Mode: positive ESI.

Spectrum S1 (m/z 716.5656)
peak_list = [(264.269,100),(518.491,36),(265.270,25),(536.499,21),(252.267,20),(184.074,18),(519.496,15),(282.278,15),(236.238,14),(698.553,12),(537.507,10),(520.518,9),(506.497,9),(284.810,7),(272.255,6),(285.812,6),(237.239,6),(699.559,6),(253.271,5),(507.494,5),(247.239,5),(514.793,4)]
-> The ion is C40H78NO9+. A better scan would help confirm this. It comes off at 588 s.

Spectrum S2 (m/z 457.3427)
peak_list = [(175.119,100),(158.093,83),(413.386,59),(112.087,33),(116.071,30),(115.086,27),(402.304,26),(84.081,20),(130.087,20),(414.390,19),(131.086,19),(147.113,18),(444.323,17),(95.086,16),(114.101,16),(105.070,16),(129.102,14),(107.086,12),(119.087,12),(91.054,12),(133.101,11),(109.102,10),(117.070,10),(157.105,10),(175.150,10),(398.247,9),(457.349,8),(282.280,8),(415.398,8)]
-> The ion is C28H45N2O3+. A better scan would help confirm this. It comes off at 361 s.

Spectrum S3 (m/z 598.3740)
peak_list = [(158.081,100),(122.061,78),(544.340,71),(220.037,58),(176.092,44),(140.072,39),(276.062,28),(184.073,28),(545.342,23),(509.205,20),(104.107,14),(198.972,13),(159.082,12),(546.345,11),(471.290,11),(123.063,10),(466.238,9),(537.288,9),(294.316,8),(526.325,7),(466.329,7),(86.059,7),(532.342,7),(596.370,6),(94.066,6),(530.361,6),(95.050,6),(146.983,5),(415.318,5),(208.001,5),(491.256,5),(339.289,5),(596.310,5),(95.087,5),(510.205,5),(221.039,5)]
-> By mass alone: 158.081 C7H12NO3+, 104.107 C5H14NO+. No formula scored well. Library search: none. It comes off at 431 s.

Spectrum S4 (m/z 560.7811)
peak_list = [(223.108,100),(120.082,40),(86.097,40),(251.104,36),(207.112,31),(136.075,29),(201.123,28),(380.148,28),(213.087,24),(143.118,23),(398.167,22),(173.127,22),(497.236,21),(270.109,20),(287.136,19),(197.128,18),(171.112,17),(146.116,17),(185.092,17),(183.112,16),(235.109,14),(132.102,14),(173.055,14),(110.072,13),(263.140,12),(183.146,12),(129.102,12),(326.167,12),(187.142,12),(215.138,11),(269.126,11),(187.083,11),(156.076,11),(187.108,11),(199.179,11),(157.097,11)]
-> By mass alone: 156.076 C6H10N3O2+, 143.118 C7H15N2O+, 86.097 C5H12N+. No formula scored well. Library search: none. It comes off at 258 s.

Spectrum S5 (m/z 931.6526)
peak_list = [(466.330,100,"C23H49NO6P+"),(467.332,26),(294.316,21,"C20H40N+"),(448.319,16,"C23H47NO5P+"),(312.327,13,"C20H42NO+"),(468.340,6),(392.291,5,"C20H43NO4P+"),(155.010,5,"C3H8O5P+"),(295.318,5),(449.326,4,"C27H45O5+"),(423.289,3),(546.353,3),(510.293,2),(142.027,2),(313.330,2),(425.300,2),(198.052,2),(424.290,1),(450.330,1),(487.281,1),(469.341,1)]
-> Ion formula probably C46H97N2O12P2+. Confidence 0.80. It comes off at 439 s.

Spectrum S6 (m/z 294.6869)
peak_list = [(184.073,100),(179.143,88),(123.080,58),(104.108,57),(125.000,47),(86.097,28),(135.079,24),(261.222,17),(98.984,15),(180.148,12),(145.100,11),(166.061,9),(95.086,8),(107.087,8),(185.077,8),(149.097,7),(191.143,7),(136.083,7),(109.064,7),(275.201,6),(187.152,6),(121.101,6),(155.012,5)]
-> By mass alone: 86.097 C5H12N+. No formula scored well. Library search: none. It comes off at 357 s.

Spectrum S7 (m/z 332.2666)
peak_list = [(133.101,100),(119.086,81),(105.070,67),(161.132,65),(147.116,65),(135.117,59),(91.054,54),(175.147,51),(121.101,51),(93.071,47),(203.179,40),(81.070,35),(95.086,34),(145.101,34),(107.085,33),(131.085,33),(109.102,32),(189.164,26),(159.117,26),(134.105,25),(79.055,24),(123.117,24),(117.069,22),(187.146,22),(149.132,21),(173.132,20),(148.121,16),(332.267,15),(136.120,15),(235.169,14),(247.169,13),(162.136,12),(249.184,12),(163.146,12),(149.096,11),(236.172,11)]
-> The ion is C22H35O2+. The selected precursor is its M+1 isotope peak. Confidence 0.95. It comes off at 493 s.

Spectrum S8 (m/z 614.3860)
peak_list = [(313.185,100,"C13H29O8+"),(384.224,66,"C17H30N5O5+"),(201.123,48,"C9H17N2O3+"),(185.128,46,"C9H17N2O2+"),(157.134,41,"C8H17N2O+"),(129.102,34,"C6H13N2O+"),(120.082,27,"C8H10N+"),(86.097,27,"C5H12N+"),(299.169,27),(200.103,26,"C8H14N3O3+"),(385.229,24),(172.109,23),(101.070,23,"C4H9N2O+"),(136.076,21,"C8H10NO+"),(483.293,20,"C22H39N6O6+"),(173.127,17),(229.113,17),(197.130,17),(341.178,16,"C10H25N6O7+"),(169.136,16),(314.189,16),(226.118,15,"C10H16N3O3+"),(258.145,14,"C11H20N3O4+"),(412.256,14,"C19H34N5O5+"),(215.140,14,"C10H19N2O3+"),(155.085,13,"C12H11+"),(371.223,13),(153.104,13),(242.151,12),(177.104,12),(243.134,12,"C11H19N2O4+"),(183.113,12,"C9H15N2O2+"),(183.148,12),(231.101,11,"C14H15O3+"),(455.294,11),(203.100,10)]
-> Tentatively CCC(C)C(NC(=O)C(NC(=O)C(C)NC(=O)C(C)N)C(C)C)C(=O)NC(CCC(N)=O)C(=O)NC(CC(C)C)C(=O)O or a related isomer (C28H51N7O8, [M+H]+). Confidence 0.51. It comes off at 247 s.

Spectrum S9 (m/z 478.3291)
peak_list = [(341.305,100,"C21H41O3+"),(310.312,18,"C20H40NO+"),(104.107,12,"C5H14NO+"),(184.074,10,"C5H15NO4P+"),(306.316,9,"C21H40N+"),(342.310,8),(155.010,5,"C3H8O5P+"),(324.327,4),(125.000,3),(98.985,3),(95.086,2),(267.268,2),(240.100,2),(86.098,2),(285.277,2),(85.103,2),(123.116,2),(81.071,1),(307.316,1),(173.018,1),(111.117,1),(124.015,1),(421.275,1),(433.233,1),(478.331,1,"precursor"),(120.082,1),(83.086,1),(311.313,1)]
-> Ion formula probably C24H49NO6P+. Confidence 0.85. It comes off at 430 s.
Ranked candidates for C24H50NO7P [M+H-H2O]+: CCCCCCCCCCCCCCCCCC(=O)OCC(O)COP(=O)(O)OCCNC, p=0.25 | other, p=0.75

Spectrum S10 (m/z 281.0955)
peak_list = [(120.081,100,"C8H10N+"),(88.022,18,"C3H6NS+"),(132.081,12,"C9H10N+"),(121.084,12),(103.055,11,"C8H7+"),(166.086,10,"C9H12NO2+"),(131.049,4),(130.064,3),(86.097,3),(190.069,2),(91.055,2),(178.083,2),(84.082,2),(235.091,1),(149.058,1),(129.103,1),(90.019,1),(93.070,1),(209.099,1),(89.024,1)]
-> Likely 3-phenyl-2-(1,3-thiazolidine-4-carbonylamino)propanoic acid, O=C(O)C(Cc1ccccc1)NC(=O)C1CSCN1 or a close isomer (C13H16N2O3S, [M+H]+). Confidence 0.72. It comes off at 237 s.
Ranked candidates for C13H16N2O3S [M+H]+: 3-phenyl-2-(1,3-thiazolidine-4-carbonylamino)propanoic acid, O=C(O)C(Cc1ccccc1)NC(=O)C1CSCN1, p=0.72 | other, p=0.28

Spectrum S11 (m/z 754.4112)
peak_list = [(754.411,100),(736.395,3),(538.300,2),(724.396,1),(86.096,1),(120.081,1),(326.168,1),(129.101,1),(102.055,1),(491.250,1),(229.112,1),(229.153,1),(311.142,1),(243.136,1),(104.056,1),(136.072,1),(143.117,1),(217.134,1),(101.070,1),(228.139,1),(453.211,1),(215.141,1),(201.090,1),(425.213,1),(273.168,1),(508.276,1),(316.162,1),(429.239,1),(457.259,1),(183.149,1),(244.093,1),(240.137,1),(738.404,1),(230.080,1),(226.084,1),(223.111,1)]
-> By mass alone: 120.081 C8H10N+, 102.055 C4H8NO2+, 86.096 C5H12N+. No formula scored well. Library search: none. It comes off at 268 s.

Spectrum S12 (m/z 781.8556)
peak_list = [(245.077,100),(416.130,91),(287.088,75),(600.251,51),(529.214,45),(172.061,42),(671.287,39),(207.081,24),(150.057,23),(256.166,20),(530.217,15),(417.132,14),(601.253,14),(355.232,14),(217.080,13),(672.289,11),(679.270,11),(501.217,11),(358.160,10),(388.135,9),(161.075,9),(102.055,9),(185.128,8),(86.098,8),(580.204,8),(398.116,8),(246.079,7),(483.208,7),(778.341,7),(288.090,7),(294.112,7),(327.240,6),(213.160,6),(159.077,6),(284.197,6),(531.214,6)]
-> By mass alone: 172.061 C7H10NO4+, 159.077 C6H11N2O3+, 102.055 C4H8NO2+. No formula scored well. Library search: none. It comes off at 282 s.

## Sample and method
Organism: Kyphosus hawaiiensis
Instrument: maXis
Preparation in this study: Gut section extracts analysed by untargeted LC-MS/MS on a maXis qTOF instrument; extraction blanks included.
Treatment: mixed Sargassum and Gracilaria diet
Material: pyloric caeca
Setting: farmed
Data set: Kyphosid gut samples from Kona monodiet trials Feb 2020
